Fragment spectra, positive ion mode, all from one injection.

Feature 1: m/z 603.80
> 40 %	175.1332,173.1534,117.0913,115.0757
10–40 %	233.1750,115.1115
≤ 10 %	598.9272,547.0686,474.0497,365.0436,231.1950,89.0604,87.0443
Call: Small ions: 117.0913 C6H13O2+, 115.0757 C6H11O2+, 89.0604 C4H9O2+, 87.0443 C4H7O2+. Elutes at 10.1 min.

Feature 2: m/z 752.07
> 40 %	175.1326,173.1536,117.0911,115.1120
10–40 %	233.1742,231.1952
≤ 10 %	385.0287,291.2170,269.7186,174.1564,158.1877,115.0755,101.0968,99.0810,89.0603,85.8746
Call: Small ions: 101.0968 C6H13O+, 99.0810 C6H11O+, 89.0603 C4H9O2+. Elutes at 10.6 min.

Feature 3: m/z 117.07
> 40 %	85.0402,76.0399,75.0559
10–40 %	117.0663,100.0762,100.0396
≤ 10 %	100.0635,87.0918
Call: No annotation. Elutes at 10.1 min.

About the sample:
Source: Homo sapiens
Mass spectrometer: Q Exactive
Method: Q Exactive
Material: feces
Study: AMG SeedGrant
Accession: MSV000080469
